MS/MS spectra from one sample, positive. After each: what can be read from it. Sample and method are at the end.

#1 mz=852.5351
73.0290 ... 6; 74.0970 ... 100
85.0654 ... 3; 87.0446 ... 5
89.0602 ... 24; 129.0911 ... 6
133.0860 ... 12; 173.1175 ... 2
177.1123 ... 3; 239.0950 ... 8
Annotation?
By mass alone: 133.0860 C6H13O3+, 129.0911 C7H13O2+, 89.0602 C4H9O2+, 74.0970 C4H12N+, 73.0290 C3H5O2+. Often a marker: 89.0602 (polyethylene glycol unit); isomers are possible. It comes off at 10.7 min.

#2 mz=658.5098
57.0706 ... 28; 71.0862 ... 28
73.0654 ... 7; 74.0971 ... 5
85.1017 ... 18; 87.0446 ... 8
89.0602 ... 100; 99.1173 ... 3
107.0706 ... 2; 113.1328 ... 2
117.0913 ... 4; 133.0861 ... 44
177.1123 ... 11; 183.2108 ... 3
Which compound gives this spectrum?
Tentatively C13-Alcohol-10-ethoxylate, CCCCCCCCCCCCCOCCOCCOCCOCCOCCOCCOCCOCCOCCOCCO or a related isomer (C33H68O11, [M+NH4]+). Class: Organooxygen compounds. (p = 0.53). It comes off at 10.6 min.
Chance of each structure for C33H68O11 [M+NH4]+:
- C13-Alcohol-10-ethoxylate, CCCCCCCCCCCCCOCCOCCOCCOCCOCCOCCOCCOCCOCCOCCO: 0.38
- CC(C)CCCCCCCCCCOCCOCCOCCOCCOCCOCCOCCOCCOCCOCCO: 0.04
- something else: 0.58
Fragment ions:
- m/z 57.0706 C4H9+
- m/z 71.0862 C5H11+
- m/z 73.0654 C4H9O+
- m/z 85.1017 C6H13+
- m/z 87.0446 C4H7O2+
- m/z 89.0602 C4H9O2+
- m/z 117.0913 C6H13O2+
- m/z 133.0861 C6H13O3+
- m/z 177.1123 C8H17O4+

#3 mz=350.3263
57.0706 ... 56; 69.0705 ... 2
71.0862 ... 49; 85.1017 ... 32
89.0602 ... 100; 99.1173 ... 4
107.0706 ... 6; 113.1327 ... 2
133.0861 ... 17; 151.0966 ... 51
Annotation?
Tentatively 2-[2-(2-tridecoxyethoxy)ethoxy]ethanol, CCCCCCCCCCCCCOCCOCCOCCO or a related isomer (C19H40O4, [M+NH4]+). Class: Organooxygen compounds. (p = 0.58). It comes off at 10.6 min.
Chance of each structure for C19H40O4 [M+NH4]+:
- 2-[2-(2-tridecoxyethoxy)ethoxy]ethanol, CCCCCCCCCCCCCOCCOCCOCCO: 0.58
- 2-[2-[2-(11-methyldodecoxy)ethoxy]ethoxy]ethanol, CC(C)CCCCCCCCCCOCCOCCOCCO: 0.07
- something else: 0.35
Fragment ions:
- m/z 57.0706 C4H9+
- m/z 71.0862 C5H11+
- m/z 85.1017 C6H13+
- m/z 107.0706 C4H11O3+
- m/z 151.0966 C6H15O4+

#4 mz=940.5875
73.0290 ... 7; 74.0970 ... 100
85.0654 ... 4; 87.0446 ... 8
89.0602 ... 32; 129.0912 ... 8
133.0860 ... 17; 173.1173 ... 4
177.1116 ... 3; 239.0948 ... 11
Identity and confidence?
By mass alone: 133.0860 C6H13O3+, 129.0912 C7H13O2+, 89.0602 C4H9O2+, 87.0446 C4H7O2+, 74.0970 C4H12N+, 73.0290 C3H5O2+. Often a marker: 133.0860 (polyethylene glycol unit), 89.0602 (polyethylene glycol unit); isomers are possible. It comes off at 10.6 min.

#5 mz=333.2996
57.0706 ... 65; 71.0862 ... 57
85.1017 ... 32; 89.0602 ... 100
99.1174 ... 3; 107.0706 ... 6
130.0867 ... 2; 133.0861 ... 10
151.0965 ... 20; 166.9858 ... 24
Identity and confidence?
Tentatively 2-[2-(2-tridecoxyethoxy)ethoxy]ethanol, CCCCCCCCCCCCCOCCOCCOCCO or a related isomer (C19H40O4, [M+H]+). Class: Organooxygen compounds. (p = 0.64). It comes off at 10.6 min.
Chance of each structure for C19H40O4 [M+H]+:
- 2-[2-(2-tridecoxyethoxy)ethoxy]ethanol, CCCCCCCCCCCCCOCCOCCOCCO: 0.64
- 2-[2-[2-(11-methyldodecoxy)ethoxy]ethoxy]ethanol, CC(C)CCCCCCCCCCOCCOCCOCCO: 0.04
- something else: 0.32
Fragment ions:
- m/z 57.0706 C4H9+
- m/z 71.0862 C5H11+
- m/z 85.1017 C6H13+
- m/z 107.0706 C4H11O3+
- m/z 151.0965 C6H15O4+

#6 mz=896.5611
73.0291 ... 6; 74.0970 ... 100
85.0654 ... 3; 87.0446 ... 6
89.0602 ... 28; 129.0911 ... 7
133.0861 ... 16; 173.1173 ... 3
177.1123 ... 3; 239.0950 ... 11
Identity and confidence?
By mass alone: 133.0861 C6H13O3+, 129.0911 C7H13O2+, 89.0602 C4H9O2+, 87.0446 C4H7O2+, 74.0970 C4H12N+, 73.0291 C3H5O2+. Often a marker: 133.0861 (polyethylene glycol unit), 89.0602 (polyethylene glycol unit); isomers are possible. It comes off at 10.6 min.

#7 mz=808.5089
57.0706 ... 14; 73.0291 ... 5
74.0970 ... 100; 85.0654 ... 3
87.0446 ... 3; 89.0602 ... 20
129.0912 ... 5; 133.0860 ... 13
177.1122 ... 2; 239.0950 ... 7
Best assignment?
By mass alone: 133.0860 C6H13O3+, 89.0602 C4H9O2+, 74.0970 C4H12N+. Often a marker: 89.0602 (polyethylene glycol unit); isomers are possible. It comes off at 10.7 min.

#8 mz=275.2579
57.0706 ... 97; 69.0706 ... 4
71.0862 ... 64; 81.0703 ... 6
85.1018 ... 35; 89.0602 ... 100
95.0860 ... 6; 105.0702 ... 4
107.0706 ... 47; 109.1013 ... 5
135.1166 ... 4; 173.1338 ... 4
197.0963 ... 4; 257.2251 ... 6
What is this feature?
[M+H]+ of C16H34O3; probably 2-(2-dodecoxyethoxy)ethanol, CCCCCCCCCCCCOCCOCCO or a near isomer. Class: Organooxygen compounds. (p = 0.76). It comes off at 10.6 min.
Chance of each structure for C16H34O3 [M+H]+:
- 2-(2-dodecoxyethoxy)ethanol, CCCCCCCCCCCCOCCOCCO: 0.76
- something else: 0.24
Fragment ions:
- m/z 57.0706 C4H9+
- m/z 69.0706 C5H9+
- m/z 71.0862 C5H11+
- m/z 81.0703 C6H9+
- m/z 85.1018 C6H13+
- m/z 95.0860 C7H11+
- m/z 107.0706 C4H11O3+
- m/z 109.1013 C8H13+
- m/z 135.1166 C10H15+

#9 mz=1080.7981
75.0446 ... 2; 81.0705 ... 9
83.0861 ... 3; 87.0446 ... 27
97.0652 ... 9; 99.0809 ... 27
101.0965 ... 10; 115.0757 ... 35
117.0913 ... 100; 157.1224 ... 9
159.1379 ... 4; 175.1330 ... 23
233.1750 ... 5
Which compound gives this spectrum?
[M+NH4]+ of C54H110O19; best candidate, uncertain: CC(O)COC(C)COC(C)COC(C)COC(C)COC(C)COC(C)COC(C)COC(C)COC(C)COC(C)COC(C)COC(C)COC(C)COC(C)COC(C)COC(C)COC(C)CO. Class: Organooxygen compounds. (p = 0.64). It comes off at 10.6 min.
Chance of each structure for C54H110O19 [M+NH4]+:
- CC(O)COC(C)COC(C)COC(C)COC(C)COC(C)COC(C)COC(C)COC(C)COC(C)COC(C)COC(C)COC(C)COC(C)COC(C)COC(C)COC(C)COC(C)CO: 0.64
- something else: 0.36
Fragment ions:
- m/z 81.0705 C6H9+
- m/z 87.0446 C4H7O2+
- m/z 97.0652 C6H9O+
- m/z 99.0809 C6H11O+
- m/z 101.0965 C6H13O+
- m/z 115.0757 C6H11O2+
- m/z 117.0913 C6H13O2+
- m/z 157.1224 C9H17O2+
- m/z 175.1330 C9H19O3+
- m/z 233.1750 C12H25O4+

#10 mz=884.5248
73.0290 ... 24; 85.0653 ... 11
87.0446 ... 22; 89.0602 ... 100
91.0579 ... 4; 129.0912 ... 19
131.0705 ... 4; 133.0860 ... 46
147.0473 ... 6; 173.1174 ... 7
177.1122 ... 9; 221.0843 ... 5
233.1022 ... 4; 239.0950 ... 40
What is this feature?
By mass alone: 173.1174 C9H17O3+, 133.0860 C6H13O3+, 129.0912 C7H13O2+, 89.0602 C4H9O2+, 87.0446 C4H7O2+, 85.0653 C5H9O+, 73.0290 C3H5O2+. Often a marker: 133.0860 (polyethylene glycol unit), 89.0602 (polyethylene glycol unit); isomers are possible. It comes off at 10.6 min.

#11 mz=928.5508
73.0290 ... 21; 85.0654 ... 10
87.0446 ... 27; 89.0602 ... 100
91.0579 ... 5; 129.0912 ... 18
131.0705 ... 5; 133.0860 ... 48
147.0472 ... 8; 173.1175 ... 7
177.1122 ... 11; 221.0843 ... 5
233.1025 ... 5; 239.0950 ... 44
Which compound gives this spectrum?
By mass alone: 173.1175 C9H17O3+, 133.0860 C6H13O3+, 131.0705 C6H11O3+, 129.0912 C7H13O2+, 89.0602 C4H9O2+, 87.0446 C4H7O2+, 85.0654 C5H9O+, 73.0290 C3H5O2+. Often a marker: 133.0860 (polyethylene glycol unit), 89.0602 (polyethylene glycol unit); isomers are possible. It comes off at 10.6 min.

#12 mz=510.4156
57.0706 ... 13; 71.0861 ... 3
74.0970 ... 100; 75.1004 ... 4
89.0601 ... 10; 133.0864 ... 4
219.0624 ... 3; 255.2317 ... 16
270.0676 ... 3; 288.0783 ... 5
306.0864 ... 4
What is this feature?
Best ion formula, uncertain: C30H56NO5+. (p = 0.80). It comes off at 10.7 min.
Fragment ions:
- m/z 57.0706 C4H9+

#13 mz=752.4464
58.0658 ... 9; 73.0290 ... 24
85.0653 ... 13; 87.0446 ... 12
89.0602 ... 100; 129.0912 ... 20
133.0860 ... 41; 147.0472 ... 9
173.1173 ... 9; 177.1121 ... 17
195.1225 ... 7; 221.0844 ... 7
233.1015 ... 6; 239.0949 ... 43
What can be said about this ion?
By mass alone: 173.1173 C9H17O3+, 133.0860 C6H13O3+, 129.0912 C7H13O2+, 89.0602 C4H9O2+, 87.0446 C4H7O2+, 85.0653 C5H9O+, 73.0290 C3H5O2+, 58.0658 C3H8N+. Often a marker: 133.0860 (polyethylene glycol unit), 89.0602 (polyethylene glycol unit); isomers are possible. It comes off at 10.7 min.

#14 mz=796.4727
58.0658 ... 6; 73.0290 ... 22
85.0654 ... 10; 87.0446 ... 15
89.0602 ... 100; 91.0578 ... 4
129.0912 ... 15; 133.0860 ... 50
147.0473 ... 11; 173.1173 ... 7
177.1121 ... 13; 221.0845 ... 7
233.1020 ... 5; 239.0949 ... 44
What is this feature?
By mass alone: 133.0860 C6H13O3+, 129.0912 C7H13O2+, 89.0602 C4H9O2+, 87.0446 C4H7O2+, 85.0654 C5H9O+, 73.0290 C3H5O2+. Often a marker: 133.0860 (polyethylene glycol unit), 89.0602 (polyethylene glycol unit); isomers are possible. It comes off at 10.6 min.

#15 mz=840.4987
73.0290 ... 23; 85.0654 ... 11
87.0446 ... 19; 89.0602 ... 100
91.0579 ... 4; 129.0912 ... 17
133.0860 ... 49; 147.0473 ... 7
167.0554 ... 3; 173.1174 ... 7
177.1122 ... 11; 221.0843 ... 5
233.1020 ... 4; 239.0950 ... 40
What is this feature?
By mass alone: 173.1174 C9H17O3+, 133.0860 C6H13O3+, 129.0912 C7H13O2+, 89.0602 C4H9O2+, 87.0446 C4H7O2+, 85.0654 C5H9O+, 73.0290 C3H5O2+. Often a marker: 133.0860 (polyethylene glycol unit), 89.0602 (polyethylene glycol unit); isomers are possible. It comes off at 10.6 min.

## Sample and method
Mass spectrometer: Q Exactive HF
Preparation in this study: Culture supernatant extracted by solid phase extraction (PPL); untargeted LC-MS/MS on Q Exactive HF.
Sample: run type: medium control; extract: solid phase extraction (PPL)
Project: Iron Oxidizing Bacteria Exo-Metabolomics
